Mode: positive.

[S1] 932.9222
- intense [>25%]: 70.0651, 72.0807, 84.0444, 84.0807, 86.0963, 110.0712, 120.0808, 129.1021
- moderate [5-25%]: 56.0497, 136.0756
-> By mass alone: 136.0756 C8H10NO+, 129.1021 C6H13N2O+, 120.0808 C8H10N+, 110.0712 C5H8N3+, 86.0963 C5H12N+, 84.0807 C5H10N+, 84.0444 C4H6NO+, 72.0807 C4H10N+, 70.0651 C4H8N+, 56.0497 C3H6N+. Formula: undetermined. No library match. Observed at 314 s.

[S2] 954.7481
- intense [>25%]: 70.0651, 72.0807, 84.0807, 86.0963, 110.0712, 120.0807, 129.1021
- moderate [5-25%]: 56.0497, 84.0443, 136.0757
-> By mass alone: 136.0757 C8H10NO+, 129.1021 C6H13N2O+, 120.0807 C8H10N+, 110.0712 C5H8N3+, 86.0963 C5H12N+, 84.0807 C5H10N+, 84.0443 C4H6NO+, 72.0807 C4H10N+, 70.0651 C4H8N+, 56.0497 C3H6N+. Formula: undetermined. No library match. Observed at 310 s.

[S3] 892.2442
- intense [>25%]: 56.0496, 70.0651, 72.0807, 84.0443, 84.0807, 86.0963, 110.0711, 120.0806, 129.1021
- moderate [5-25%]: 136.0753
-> By mass alone: 136.0753 C8H10NO+, 129.1021 C6H13N2O+, 120.0806 C8H10N+, 110.0711 C5H8N3+, 86.0963 C5H12N+, 84.0807 C5H10N+, 84.0443 C4H6NO+, 72.0807 C4H10N+, 70.0651 C4H8N+, 56.0496 C3H6N+. Formula: undetermined. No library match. Observed at 306 s.

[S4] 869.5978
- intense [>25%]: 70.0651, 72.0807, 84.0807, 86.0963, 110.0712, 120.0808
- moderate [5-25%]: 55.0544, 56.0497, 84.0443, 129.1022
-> By mass alone: 129.1022 C6H13N2O+, 120.0808 C8H10N+, 110.0712 C5H8N3+, 86.0963 C5H12N+, 84.0807 C5H10N+, 84.0443 C4H6NO+, 72.0807 C4H10N+, 70.0651 C4H8N+, 56.0497 C3H6N+, 55.0544 C4H7+. Formula: undetermined. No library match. Observed at 312 s.

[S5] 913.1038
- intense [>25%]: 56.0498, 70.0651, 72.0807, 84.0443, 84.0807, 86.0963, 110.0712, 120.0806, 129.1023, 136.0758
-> By mass alone: 136.0758 C8H10NO+, 129.1023 C6H13N2O+, 120.0806 C8H10N+, 110.0712 C5H8N3+, 86.0963 C5H12N+, 84.0807 C5H10N+, 84.0443 C4H6NO+, 72.0807 C4H10N+, 70.0651 C4H8N+, 56.0498 C3H6N+. Formula: undetermined. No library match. Observed at 306 s.

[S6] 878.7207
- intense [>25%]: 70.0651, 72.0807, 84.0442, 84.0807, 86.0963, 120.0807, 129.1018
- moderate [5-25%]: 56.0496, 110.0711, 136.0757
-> Best ion formula, uncertain: C56H96NO6+. Observed at 312 s.
Annotated peaks: 56.0496: C3H6N+ | 70.0651: C4H8N+ | 72.0807: C4H10N+ | 84.0442: C4H6NO+ | 84.0807: C5H10N+ | 86.0963: C5H12N+ | 120.0807: C8H10N+ | 136.0757: C8H10NO+

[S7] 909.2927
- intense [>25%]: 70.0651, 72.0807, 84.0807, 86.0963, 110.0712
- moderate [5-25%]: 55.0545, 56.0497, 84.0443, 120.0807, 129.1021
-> By mass alone: 129.1021 C6H13N2O+, 120.0807 C8H10N+, 110.0712 C5H8N3+, 86.0963 C5H12N+, 84.0807 C5H10N+, 84.0443 C4H6NO+, 72.0807 C4H10N+, 70.0651 C4H8N+, 56.0497 C3H6N+, 55.0545 C4H7+. Formula: undetermined. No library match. Observed at 311 s.

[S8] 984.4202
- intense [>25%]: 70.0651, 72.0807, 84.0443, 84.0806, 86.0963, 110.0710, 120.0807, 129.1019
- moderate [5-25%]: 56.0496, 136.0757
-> By mass alone: 136.0757 C8H10NO+, 129.1019 C6H13N2O+, 120.0807 C8H10N+, 110.0710 C5H8N3+, 86.0963 C5H12N+, 84.0806 C5H10N+, 84.0443 C4H6NO+, 72.0807 C4H10N+, 70.0651 C4H8N+, 56.0496 C3H6N+. Formula: undetermined. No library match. Observed at 303 s.

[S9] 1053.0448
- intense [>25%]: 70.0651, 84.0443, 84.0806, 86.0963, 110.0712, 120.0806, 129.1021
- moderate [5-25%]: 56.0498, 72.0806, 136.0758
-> By mass alone: 136.0758 C8H10NO+, 129.1021 C6H13N2O+, 120.0806 C8H10N+, 110.0712 C5H8N3+, 86.0963 C5H12N+, 84.0806 C5H10N+, 84.0443 C4H6NO+, 72.0806 C4H10N+, 70.0651 C4H8N+, 56.0498 C3H6N+. Formula: undetermined. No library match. Observed at 302 s.

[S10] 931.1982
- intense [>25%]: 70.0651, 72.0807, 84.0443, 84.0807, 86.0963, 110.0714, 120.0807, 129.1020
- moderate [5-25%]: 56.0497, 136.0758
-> By mass alone: 136.0758 C8H10NO+, 129.1020 C6H13N2O+, 120.0807 C8H10N+, 110.0714 C5H8N3+, 86.0963 C5H12N+, 84.0807 C5H10N+, 84.0443 C4H6NO+, 72.0807 C4H10N+, 70.0651 C4H8N+, 56.0497 C3H6N+. Formula: undetermined. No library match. Observed at 305 s.

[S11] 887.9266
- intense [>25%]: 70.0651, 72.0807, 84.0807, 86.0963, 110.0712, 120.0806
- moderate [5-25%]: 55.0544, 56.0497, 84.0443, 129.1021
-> By mass alone: 129.1021 C6H13N2O+, 120.0806 C8H10N+, 110.0712 C5H8N3+, 86.0963 C5H12N+, 84.0807 C5H10N+, 84.0443 C4H6NO+, 72.0807 C4H10N+, 70.0651 C4H8N+, 56.0497 C3H6N+, 55.0544 C4H7+. Formula: undetermined. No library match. Observed at 310 s.

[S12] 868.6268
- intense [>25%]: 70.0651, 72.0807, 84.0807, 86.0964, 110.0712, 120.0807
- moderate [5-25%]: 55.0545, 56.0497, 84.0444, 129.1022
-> By mass alone: 129.1022 C6H13N2O+, 120.0807 C8H10N+, 110.0712 C5H8N3+, 86.0964 C5H12N+, 84.0807 C5H10N+, 84.0444 C4H6NO+, 72.0807 C4H10N+, 70.0651 C4H8N+, 56.0497 C3H6N+, 55.0545 C4H7+. Formula: undetermined. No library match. Observed at 313 s.

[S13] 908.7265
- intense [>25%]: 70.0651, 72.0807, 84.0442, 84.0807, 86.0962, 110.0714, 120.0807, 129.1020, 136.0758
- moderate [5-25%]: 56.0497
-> By mass alone: 136.0758 C8H10NO+, 129.1020 C6H13N2O+, 120.0807 C8H10N+, 110.0714 C5H8N3+, 86.0962 C5H12N+, 84.0807 C5H10N+, 84.0442 C4H6NO+, 72.0807 C4H10N+, 70.0651 C4H8N+, 56.0497 C3H6N+. Formula: undetermined. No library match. Observed at 315 s.

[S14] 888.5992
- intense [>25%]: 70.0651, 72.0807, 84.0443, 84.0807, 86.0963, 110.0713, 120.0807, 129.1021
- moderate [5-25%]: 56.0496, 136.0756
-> By mass alone: 136.0756 C8H10NO+, 129.1021 C6H13N2O+, 120.0807 C8H10N+, 110.0713 C5H8N3+, 86.0963 C5H12N+, 84.0807 C5H10N+, 84.0443 C4H6NO+, 72.0807 C4H10N+, 70.0651 C4H8N+, 56.0496 C3H6N+. Formula: undetermined. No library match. Observed at 305 s.

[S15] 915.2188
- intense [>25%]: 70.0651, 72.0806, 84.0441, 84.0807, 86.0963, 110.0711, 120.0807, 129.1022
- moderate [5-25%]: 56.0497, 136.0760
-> By mass alone: 136.0760 C8H10NO+, 129.1022 C6H13N2O+, 120.0807 C8H10N+, 110.0711 C5H8N3+, 86.0963 C5H12N+, 84.0807 C5H10N+, 84.0441 C4H6NO+, 72.0806 C4H10N+, 70.0651 C4H8N+, 56.0497 C3H6N+. Formula: undetermined. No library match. Observed at 302 s.

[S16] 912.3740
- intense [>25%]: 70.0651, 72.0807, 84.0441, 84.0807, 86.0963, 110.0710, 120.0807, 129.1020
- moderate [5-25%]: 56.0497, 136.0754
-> By mass alone: 136.0754 C8H10NO+, 129.1020 C6H13N2O+, 120.0807 C8H10N+, 110.0710 C5H8N3+, 86.0963 C5H12N+, 84.0807 C5H10N+, 84.0441 C4H6NO+, 72.0807 C4H10N+, 70.0651 C4H8N+, 56.0497 C3H6N+. Formula: undetermined. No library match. Observed at 313 s.

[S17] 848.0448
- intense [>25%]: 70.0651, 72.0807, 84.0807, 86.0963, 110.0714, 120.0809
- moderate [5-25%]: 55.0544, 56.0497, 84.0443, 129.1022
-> By mass alone: 129.1022 C6H13N2O+, 120.0809 C8H10N+, 110.0714 C5H8N3+, 86.0963 C5H12N+, 84.0807 C5H10N+, 84.0443 C4H6NO+, 72.0807 C4H10N+, 70.0651 C4H8N+, 56.0497 C3H6N+, 55.0544 C4H7+. Formula: undetermined. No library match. Observed at 310 s.

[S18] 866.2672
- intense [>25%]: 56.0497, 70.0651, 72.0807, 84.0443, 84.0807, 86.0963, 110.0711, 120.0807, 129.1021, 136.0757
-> By mass alone: 136.0757 C8H10NO+, 129.1021 C6H13N2O+, 120.0807 C8H10N+, 110.0711 C5H8N3+, 86.0963 C5H12N+, 84.0807 C5H10N+, 84.0443 C4H6NO+, 72.0807 C4H10N+, 70.0651 C4H8N+, 56.0497 C3H6N+. Formula: undetermined. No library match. Observed at 315 s.

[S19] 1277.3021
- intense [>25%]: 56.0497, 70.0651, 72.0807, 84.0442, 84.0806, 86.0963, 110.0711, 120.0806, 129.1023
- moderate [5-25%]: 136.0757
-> By mass alone: 136.0757 C8H10NO+, 129.1023 C6H13N2O+, 120.0806 C8H10N+, 110.0711 C5H8N3+, 86.0963 C5H12N+, 84.0806 C5H10N+, 84.0442 C4H6NO+, 72.0807 C4H10N+, 70.0651 C4H8N+, 56.0497 C3H6N+. Formula: undetermined. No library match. Observed at 311 s.

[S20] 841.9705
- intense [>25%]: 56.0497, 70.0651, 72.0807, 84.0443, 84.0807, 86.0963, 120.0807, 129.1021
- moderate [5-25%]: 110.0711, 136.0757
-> By mass alone: 136.0757 C8H10NO+, 129.1021 C6H13N2O+, 120.0807 C8H10N+, 110.0711 C5H8N3+, 86.0963 C5H12N+, 84.0807 C5H10N+, 84.0443 C4H6NO+, 72.0807 C4H10N+, 70.0651 C4H8N+, 56.0497 C3H6N+. Formula: undetermined. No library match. Observed at 304 s.

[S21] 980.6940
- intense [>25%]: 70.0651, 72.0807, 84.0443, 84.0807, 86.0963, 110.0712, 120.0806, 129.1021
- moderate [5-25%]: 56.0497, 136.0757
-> By mass alone: 136.0757 C8H10NO+, 129.1021 C6H13N2O+, 120.0806 C8H10N+, 110.0712 C5H8N3+, 86.0963 C5H12N+, 84.0807 C5H10N+, 84.0443 C4H6NO+, 72.0807 C4H10N+, 70.0651 C4H8N+, 56.0497 C3H6N+. Formula: undetermined. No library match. Observed at 314 s.

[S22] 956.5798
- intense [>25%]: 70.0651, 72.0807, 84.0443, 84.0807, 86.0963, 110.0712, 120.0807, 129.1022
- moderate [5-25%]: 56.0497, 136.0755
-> By mass alone: 136.0755 C8H10NO+, 129.1022 C6H13N2O+, 120.0807 C8H10N+, 110.0712 C5H8N3+, 86.0963 C5H12N+, 84.0807 C5H10N+, 84.0443 C4H6NO+, 72.0807 C4H10N+, 70.0651 C4H8N+, 56.0497 C3H6N+. Formula: undetermined. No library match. Observed at 314 s.

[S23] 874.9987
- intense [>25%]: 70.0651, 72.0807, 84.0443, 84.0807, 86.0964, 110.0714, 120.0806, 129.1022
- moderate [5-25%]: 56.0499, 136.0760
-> By mass alone: 136.0760 C8H10NO+, 129.1022 C6H13N2O+, 120.0806 C8H10N+, 110.0714 C5H8N3+, 86.0964 C5H12N+, 84.0807 C5H10N+, 84.0443 C4H6NO+, 72.0807 C4H10N+, 70.0651 C4H8N+, 56.0499 C3H6N+. Formula: undetermined. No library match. Observed at 306 s.

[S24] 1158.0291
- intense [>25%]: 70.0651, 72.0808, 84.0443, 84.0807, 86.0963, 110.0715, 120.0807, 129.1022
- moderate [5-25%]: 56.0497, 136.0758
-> By mass alone: 136.0758 C8H10NO+, 129.1022 C6H13N2O+, 120.0807 C8H10N+, 86.0963 C5H12N+, 84.0807 C5H10N+, 84.0443 C4H6NO+, 72.0808 C4H10N+, 70.0651 C4H8N+, 56.0497 C3H6N+. Formula: undetermined. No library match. Observed at 307 s.

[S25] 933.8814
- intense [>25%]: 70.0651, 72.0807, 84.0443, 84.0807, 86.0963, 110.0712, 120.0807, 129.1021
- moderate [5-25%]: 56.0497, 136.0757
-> By mass alone: 136.0757 C8H10NO+, 129.1021 C6H13N2O+, 120.0807 C8H10N+, 110.0712 C5H8N3+, 86.0963 C5H12N+, 84.0807 C5H10N+, 84.0443 C4H6NO+, 72.0807 C4H10N+, 70.0651 C4H8N+, 56.0497 C3H6N+. Formula: undetermined. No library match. Observed at 316 s.

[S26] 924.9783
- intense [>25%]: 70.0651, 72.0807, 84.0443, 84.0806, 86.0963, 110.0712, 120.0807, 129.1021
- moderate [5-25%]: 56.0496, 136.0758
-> By mass alone: 136.0758 C8H10NO+, 129.1021 C6H13N2O+, 120.0807 C8H10N+, 110.0712 C5H8N3+, 86.0963 C5H12N+, 84.0806 C5H10N+, 84.0443 C4H6NO+, 72.0807 C4H10N+, 70.0651 C4H8N+, 56.0496 C3H6N+. Formula: undetermined. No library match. Observed at 310 s.

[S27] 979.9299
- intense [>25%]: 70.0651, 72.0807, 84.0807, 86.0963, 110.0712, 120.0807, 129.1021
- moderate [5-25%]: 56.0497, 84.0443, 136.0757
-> By mass alone: 136.0757 C8H10NO+, 129.1021 C6H13N2O+, 120.0807 C8H10N+, 110.0712 C5H8N3+, 86.0963 C5H12N+, 84.0807 C5H10N+, 84.0443 C4H6NO+, 72.0807 C4H10N+, 70.0651 C4H8N+, 56.0497 C3H6N+. Formula: undetermined. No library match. Observed at 311 s.

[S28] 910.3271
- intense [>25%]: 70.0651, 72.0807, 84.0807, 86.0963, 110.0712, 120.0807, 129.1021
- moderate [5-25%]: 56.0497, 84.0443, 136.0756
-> By mass alone: 136.0756 C8H10NO+, 129.1021 C6H13N2O+, 120.0807 C8H10N+, 110.0712 C5H8N3+, 86.0963 C5H12N+, 84.0807 C5H10N+, 84.0443 C4H6NO+, 72.0807 C4H10N+, 70.0651 C4H8N+, 56.0497 C3H6N+. Formula: undetermined. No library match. Observed at 315 s.

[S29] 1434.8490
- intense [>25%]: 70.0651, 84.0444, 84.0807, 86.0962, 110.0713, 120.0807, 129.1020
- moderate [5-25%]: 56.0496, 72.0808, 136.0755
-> By mass alone: 136.0755 C8H10NO+, 129.1020 C6H13N2O+, 120.0807 C8H10N+, 110.0713 C5H8N3+, 86.0962 C5H12N+, 84.0807 C5H10N+, 84.0444 C4H6NO+, 72.0808 C4H10N+, 70.0651 C4H8N+, 56.0496 C3H6N+. Formula: undetermined. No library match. Observed at 302 s.

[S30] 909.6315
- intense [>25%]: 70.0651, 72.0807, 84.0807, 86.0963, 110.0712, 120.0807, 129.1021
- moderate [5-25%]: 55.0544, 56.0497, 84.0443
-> By mass alone: 129.1021 C6H13N2O+, 120.0807 C8H10N+, 110.0712 C5H8N3+, 86.0963 C5H12N+, 84.0807 C5H10N+, 84.0443 C4H6NO+, 72.0807 C4H10N+, 70.0651 C4H8N+, 56.0497 C3H6N+, 55.0544 C4H7+. Formula: undetermined. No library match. Observed at 308 s.

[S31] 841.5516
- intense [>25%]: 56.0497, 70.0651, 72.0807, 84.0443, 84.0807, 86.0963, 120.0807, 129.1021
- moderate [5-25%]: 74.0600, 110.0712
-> By mass alone: 129.1021 C6H13N2O+, 120.0807 C8H10N+, 110.0712 C5H8N3+, 86.0963 C5H12N+, 84.0807 C5H10N+, 84.0443 C4H6NO+, 74.0600 C3H8NO+, 72.0807 C4H10N+, 70.0651 C4H8N+, 56.0497 C3H6N+. Formula: undetermined. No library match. Observed at 316 s.

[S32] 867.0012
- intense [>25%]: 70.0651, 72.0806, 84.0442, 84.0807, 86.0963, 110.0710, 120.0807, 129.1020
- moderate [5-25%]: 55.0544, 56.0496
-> By mass alone: 129.1020 C6H13N2O+, 120.0807 C8H10N+, 110.0710 C5H8N3+, 86.0963 C5H12N+, 84.0807 C5H10N+, 84.0442 C4H6NO+, 72.0806 C4H10N+, 70.0651 C4H8N+, 56.0496 C3H6N+, 55.0544 C4H7+. Formula: undetermined. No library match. Observed at 311 s.

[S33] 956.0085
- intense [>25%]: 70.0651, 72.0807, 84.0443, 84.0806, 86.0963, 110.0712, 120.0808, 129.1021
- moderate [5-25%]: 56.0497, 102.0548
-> By mass alone: 129.1021 C6H13N2O+, 120.0808 C8H10N+, 110.0712 C5H8N3+, 102.0548 C4H8NO2+, 86.0963 C5H12N+, 84.0806 C5H10N+, 84.0443 C4H6NO+, 72.0807 C4H10N+, 70.0651 C4H8N+, 56.0497 C3H6N+. Formula: undetermined. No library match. Observed at 306 s.

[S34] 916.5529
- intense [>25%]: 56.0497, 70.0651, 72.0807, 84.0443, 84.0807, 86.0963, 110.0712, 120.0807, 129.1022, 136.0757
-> By mass alone: 136.0757 C8H10NO+, 129.1022 C6H13N2O+, 120.0807 C8H10N+, 110.0712 C5H8N3+, 86.0963 C5H12N+, 84.0807 C5H10N+, 84.0443 C4H6NO+, 72.0807 C4H10N+, 70.0651 C4H8N+, 56.0497 C3H6N+. Formula: undetermined. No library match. Observed at 316 s.

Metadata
Organism: Mus musculus
Acquired on: Q Exactive
Extract: 70% methanol
Material: ileum
Data set: BAAT knockout mouse metabolome
Accession: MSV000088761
